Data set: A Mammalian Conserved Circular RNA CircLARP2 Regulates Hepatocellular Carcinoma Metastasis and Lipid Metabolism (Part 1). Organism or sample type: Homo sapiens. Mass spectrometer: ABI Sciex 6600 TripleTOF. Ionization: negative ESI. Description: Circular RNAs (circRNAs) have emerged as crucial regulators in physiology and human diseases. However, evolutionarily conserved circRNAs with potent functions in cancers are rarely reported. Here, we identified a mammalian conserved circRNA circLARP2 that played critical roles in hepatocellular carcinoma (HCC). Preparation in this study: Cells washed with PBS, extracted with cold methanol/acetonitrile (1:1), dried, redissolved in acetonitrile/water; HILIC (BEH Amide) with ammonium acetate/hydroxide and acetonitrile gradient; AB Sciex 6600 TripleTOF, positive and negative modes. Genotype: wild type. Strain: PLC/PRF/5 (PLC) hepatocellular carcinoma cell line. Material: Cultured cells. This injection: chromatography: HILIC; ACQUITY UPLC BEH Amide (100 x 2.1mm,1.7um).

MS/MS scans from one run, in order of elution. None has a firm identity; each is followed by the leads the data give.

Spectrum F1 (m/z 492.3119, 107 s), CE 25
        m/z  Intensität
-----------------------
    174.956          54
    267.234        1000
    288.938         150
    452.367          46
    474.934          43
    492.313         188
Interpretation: Tentative composition C24H47NO7P-. This scan alone may not settle the call. Confidence 0.72.
Annotated peaks: 267.234 C17H31O2- | 492.313 C24H47NO7P- (precursor)
Chance of each structure for C24H48NO7P [M-H]-: 0.06 CCCCCCCC=CCCCCCCCC(=O)OCC(O)COP(=O)(O)OCCN(C)C (in silico) | 0.03 CCCCCCC1CC1CCCCCCCC(=O)OCC(O)COP(=O)(O)OCCN(C)C (in silico) | 0.91 other

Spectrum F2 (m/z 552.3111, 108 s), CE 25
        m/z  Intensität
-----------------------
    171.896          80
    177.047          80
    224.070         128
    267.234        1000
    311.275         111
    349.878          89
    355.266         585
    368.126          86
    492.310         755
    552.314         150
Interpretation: Tentatively the lipid LPE 22:3 (C27H50NO7P, [M+Na-2H]-). This ion alone may not settle the call. Confidence 0.59. The spectrum may be mixed.
Annotated peaks: 267.234 C17H31O2- | 311.275 C23H35- | 355.266 C24H35O2- | 368.126 C15H24NNaO6P- | 492.310 C24H47NO7P- | 552.314 C27H48NNaO7P- (precursor)

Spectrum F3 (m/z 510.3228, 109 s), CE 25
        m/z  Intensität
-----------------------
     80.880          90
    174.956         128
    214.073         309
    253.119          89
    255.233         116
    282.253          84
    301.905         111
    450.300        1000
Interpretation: Tentative composition C24H49NO8P-. This scan alone may not settle the call. Confidence 0.72.
Annotated peaks: 214.073 C9H12NO5- | 450.300 C22H45NO6P-

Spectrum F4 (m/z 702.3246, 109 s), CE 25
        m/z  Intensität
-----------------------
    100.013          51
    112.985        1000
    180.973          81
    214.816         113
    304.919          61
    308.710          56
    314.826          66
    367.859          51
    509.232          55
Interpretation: Tentative composition C31H52F3NO11P-. This ion alone may not settle the call. Confidence 0.52.
Annotated peaks: 180.973 CH4F2O6P-

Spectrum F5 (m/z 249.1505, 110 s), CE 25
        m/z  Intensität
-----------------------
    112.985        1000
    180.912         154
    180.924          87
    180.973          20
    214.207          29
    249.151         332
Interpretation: Tentative composition C15H21O3-. This spectrum alone may not be enough to confirm it. The spectrum may be mixed.

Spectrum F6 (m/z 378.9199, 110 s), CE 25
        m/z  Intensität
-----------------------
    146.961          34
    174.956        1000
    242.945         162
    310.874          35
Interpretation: Likely inorganic or metal-containing ion. Confidence 0.80.

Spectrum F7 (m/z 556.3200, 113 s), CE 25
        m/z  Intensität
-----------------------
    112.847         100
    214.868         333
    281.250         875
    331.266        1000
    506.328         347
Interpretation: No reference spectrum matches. No formula scored well.

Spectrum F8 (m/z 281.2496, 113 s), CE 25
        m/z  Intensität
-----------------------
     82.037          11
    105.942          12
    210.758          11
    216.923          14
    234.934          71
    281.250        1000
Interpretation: Ion formula C18H33O2-; adduct and structure open.

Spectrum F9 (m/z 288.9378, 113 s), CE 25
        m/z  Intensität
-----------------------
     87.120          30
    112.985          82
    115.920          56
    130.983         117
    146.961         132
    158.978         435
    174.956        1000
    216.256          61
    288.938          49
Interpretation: Likely inorganic or metal-containing ion. Confidence 0.80.

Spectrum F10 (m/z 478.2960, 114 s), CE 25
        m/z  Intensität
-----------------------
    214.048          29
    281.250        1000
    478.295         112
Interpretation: Probably LPE 18:1, C23H46NO7P, as [M-H]-. Confidence 0.81.
Annotated peaks: 281.250 C18H33O2- | 478.295 C23H45NO7P- (precursor)

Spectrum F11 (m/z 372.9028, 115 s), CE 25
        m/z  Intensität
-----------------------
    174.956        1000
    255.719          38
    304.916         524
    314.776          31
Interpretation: Likely inorganic or metal-containing ion. Confidence 0.65.

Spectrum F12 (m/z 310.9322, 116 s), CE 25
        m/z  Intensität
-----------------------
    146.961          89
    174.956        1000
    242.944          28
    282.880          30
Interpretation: Likely inorganic or metal-containing ion. Confidence 0.80.

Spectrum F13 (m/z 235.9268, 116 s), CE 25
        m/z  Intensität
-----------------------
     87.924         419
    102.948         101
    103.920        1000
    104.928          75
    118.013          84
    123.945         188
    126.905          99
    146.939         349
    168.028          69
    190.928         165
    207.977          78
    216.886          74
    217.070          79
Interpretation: Likely inorganic or metal-containing ion. Confidence 0.80.

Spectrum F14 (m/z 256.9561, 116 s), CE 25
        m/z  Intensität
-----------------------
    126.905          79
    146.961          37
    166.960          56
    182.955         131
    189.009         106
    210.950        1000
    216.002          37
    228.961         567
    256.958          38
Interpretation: Likely inorganic or metal-containing ion. Confidence 0.80.

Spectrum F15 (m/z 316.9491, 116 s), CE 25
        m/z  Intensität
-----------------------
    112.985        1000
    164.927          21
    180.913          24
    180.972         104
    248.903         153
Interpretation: Likely inorganic or metal-containing ion. Confidence 0.80.

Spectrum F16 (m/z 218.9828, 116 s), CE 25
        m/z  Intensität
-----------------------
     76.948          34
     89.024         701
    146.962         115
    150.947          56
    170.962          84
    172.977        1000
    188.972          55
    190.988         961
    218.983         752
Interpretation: Likely inorganic or metal-containing ion. Confidence 0.80.

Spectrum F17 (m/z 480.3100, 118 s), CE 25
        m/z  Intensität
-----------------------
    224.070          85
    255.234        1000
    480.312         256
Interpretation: C23H47NO7P-; most likely C23H48NO7P as [M-H]-. No structure assigned. Confidence 0.99.
Annotated peaks: 224.070 C7H15NO5P- | 255.234 C16H31O2- | 480.312 C23H47NO7P- (precursor)
Chance of each structure for C23H48NO7P [M-H]-: 0.30 CCCCCCCCCCCCCCCC(=O)OCC(O)COP(=O)(O)OCCN(C)C | 0.70 other

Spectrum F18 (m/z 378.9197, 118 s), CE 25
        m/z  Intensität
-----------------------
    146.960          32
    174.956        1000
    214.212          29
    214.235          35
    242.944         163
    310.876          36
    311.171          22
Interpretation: Likely inorganic or metal-containing ion. Confidence 0.80.

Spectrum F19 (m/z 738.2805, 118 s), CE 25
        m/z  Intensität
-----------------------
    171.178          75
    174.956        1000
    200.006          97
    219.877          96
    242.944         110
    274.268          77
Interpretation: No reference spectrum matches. Candidate ion formulas, none certain: C39H48NO9S2- 0.23.

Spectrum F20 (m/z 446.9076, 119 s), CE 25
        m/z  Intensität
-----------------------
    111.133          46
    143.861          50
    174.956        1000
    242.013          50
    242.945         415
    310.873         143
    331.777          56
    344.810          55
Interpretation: Likely inorganic or metal-containing ion. Confidence 0.80.

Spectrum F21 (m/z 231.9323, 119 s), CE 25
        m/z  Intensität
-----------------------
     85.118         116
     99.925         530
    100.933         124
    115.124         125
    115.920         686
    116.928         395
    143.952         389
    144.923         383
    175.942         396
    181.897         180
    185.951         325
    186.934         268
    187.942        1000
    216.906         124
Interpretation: Likely inorganic or metal-containing ion. Confidence 0.80.

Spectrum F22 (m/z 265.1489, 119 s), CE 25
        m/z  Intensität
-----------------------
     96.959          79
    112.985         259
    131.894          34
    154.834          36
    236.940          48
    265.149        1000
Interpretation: Tentative composition C12H25O4S-.

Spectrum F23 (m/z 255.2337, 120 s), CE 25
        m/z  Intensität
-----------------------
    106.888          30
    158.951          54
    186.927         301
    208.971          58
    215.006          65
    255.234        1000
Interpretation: Tentative composition C16H31O2-. Possibly formed in the source.

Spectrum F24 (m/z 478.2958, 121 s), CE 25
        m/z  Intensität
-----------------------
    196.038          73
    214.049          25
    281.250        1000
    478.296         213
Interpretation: Tentatively the lipid LPE 18:1 (C23H46NO7P, [M-H]-). Confidence 0.56.
Annotated peaks: 196.038 C5H11NO5P- | 281.250 C18H33O2- | 478.296 C23H45NO7P- (precursor)

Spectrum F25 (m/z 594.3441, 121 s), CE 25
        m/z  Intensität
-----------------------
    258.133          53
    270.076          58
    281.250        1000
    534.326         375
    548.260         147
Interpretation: C28H53NO10P-; most likely C27H52NO8P as [M+HCOO]-. No structure assigned. Class: Glycerophospholipids. Confidence 0.78.
Annotated peaks: 270.076 C8H17NO7P- | 281.250 C18H33O2-
Chance of each structure for C27H53NO8P [M+HCOO]-: 0.12 CCCCCCCCC=CCCCCCCCC(=O)OCC(COP(=O)(O)OCC[N+](C)(C)C)OC=O | 0.09 CCCCCCCCC=CCCCCCCCC(=O)OC(COC=O)COP(=O)(O)OCC[N+](C)(C)C | 0.79 other
